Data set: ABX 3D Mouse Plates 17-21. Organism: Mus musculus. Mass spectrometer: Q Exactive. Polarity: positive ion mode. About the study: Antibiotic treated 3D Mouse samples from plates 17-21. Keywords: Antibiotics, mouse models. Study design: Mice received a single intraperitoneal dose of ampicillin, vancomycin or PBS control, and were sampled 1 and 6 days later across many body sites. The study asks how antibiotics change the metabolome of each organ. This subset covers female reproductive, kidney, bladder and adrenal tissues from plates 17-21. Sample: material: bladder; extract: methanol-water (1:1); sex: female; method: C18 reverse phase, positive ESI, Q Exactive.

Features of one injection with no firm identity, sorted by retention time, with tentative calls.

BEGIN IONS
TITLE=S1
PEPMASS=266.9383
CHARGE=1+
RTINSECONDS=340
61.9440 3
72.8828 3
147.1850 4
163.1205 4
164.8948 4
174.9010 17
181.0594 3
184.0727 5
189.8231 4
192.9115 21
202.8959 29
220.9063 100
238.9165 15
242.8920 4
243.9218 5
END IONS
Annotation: Likely inorganic or metal-containing ion.

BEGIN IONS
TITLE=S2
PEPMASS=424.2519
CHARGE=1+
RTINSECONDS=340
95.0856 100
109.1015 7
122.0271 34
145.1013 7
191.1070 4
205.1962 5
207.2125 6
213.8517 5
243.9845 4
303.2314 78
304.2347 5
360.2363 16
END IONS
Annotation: Tentative composition C23H38NO4S+.
Peak assignments: 95.0856 C7H11+ | 109.1015 C8H13+ | 122.0271 C3H8NO2S+ | 145.1013 C11H13+ | 191.1070 C12H15O2+ | 205.1962 C15H25+ | 303.2314 C20H31O2+ | 360.2363 C22H34NOS+ (CH2O2 + H2O lost)

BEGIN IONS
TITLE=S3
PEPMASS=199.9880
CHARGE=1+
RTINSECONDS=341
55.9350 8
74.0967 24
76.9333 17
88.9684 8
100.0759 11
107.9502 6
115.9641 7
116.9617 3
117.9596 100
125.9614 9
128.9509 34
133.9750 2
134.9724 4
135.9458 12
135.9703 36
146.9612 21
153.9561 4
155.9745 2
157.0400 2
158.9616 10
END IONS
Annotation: Likely inorganic or metal-containing ion.

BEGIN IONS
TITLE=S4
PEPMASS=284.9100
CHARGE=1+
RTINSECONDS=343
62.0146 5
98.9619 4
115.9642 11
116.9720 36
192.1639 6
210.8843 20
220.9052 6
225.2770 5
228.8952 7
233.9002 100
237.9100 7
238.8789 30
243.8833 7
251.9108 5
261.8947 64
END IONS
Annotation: Likely inorganic or metal-containing ion.

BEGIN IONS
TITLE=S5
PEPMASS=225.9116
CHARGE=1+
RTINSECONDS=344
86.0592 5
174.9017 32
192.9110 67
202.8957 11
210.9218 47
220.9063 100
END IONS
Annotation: Likely inorganic or metal-containing ion.

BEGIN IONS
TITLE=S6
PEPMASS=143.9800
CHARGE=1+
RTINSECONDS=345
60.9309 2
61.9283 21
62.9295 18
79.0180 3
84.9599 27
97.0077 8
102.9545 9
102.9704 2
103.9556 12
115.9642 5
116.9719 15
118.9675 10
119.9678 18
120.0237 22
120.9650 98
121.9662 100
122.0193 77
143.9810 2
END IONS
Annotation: Likely inorganic or metal-containing ion.

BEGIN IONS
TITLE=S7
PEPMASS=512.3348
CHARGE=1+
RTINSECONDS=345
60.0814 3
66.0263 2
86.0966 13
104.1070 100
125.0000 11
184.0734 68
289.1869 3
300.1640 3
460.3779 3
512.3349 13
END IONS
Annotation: A weak lead: LPC 16:0;O, C24H50NO8P, [M+H]+.
Peak assignments: 86.0966 C5H12N+ | 104.1070 C5H14NO+ | 125.0000 C2H6O4P+ | 184.0734 C5H15NO4P+ | 512.3349 C24H51NO8P+ precursor

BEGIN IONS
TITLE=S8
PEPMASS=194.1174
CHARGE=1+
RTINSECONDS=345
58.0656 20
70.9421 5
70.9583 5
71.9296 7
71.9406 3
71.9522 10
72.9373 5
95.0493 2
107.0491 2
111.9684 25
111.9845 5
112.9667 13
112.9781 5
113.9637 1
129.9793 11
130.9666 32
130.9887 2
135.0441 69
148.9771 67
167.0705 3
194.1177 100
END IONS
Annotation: [M]+ of C11H16NO2; best candidate, uncertain: (4-carboxyphenyl)methyl-trimethylazanium, C[N+](C)(C)Cc1ccc(C(=O)O)cc1.

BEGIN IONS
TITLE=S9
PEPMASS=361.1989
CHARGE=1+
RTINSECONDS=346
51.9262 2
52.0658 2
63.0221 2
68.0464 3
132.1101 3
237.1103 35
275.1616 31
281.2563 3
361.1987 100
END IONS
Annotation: Ion formula C19H30NaO5+; adduct and structure open. A better scan would help confirm this.
Peak assignments: 63.0221 C5H3+ | 237.1103 C11H18NaO4+ | 275.1616 C15H24NaO3+ (C4H6O2 lost) | 361.1987 C19H30NaO5+ precursor
Structure candidates for C19H30O5 [M+Na]+, most likely first: 0.10 Lapiferine, CC=CC(=O)OC1CC2OC2C(O)C2(C)CCC(O)(C(C)C)C12C | 0.90 other

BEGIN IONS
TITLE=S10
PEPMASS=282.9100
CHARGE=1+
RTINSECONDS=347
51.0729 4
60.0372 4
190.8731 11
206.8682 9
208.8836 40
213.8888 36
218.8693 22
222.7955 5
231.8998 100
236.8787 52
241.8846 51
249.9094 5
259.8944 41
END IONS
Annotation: Likely inorganic or metal-containing ion.

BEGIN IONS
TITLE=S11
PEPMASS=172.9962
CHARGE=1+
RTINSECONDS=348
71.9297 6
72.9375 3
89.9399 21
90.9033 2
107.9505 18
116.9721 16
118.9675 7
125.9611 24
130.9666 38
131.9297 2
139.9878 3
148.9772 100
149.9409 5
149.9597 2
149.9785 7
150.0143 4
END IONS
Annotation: Likely inorganic or metal-containing ion.

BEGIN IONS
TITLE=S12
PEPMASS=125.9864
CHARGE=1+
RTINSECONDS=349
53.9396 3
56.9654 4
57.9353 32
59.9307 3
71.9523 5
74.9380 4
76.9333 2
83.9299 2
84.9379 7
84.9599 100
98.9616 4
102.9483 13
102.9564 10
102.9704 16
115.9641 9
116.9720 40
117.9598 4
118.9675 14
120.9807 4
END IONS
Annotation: Likely inorganic or metal-containing ion.

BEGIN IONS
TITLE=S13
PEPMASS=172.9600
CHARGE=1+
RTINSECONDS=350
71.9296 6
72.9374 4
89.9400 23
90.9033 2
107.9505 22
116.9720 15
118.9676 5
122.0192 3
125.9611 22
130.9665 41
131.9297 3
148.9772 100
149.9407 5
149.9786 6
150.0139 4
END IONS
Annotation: Likely inorganic or metal-containing ion.

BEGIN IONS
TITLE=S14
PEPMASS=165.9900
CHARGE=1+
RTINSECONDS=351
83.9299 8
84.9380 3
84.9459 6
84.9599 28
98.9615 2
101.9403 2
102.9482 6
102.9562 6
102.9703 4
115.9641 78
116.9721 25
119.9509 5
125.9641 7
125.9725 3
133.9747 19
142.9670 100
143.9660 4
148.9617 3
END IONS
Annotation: Likely inorganic or metal-containing ion.

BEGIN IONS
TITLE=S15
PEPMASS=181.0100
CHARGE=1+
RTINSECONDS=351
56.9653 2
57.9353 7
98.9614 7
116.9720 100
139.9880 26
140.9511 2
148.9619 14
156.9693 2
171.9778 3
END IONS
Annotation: Likely inorganic or metal-containing ion.

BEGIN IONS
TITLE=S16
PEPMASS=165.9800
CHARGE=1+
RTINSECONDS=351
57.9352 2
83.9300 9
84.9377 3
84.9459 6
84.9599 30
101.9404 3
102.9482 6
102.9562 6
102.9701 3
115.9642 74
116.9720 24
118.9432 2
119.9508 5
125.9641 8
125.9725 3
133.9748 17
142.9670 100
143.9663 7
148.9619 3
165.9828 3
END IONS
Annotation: Likely inorganic or metal-containing ion.
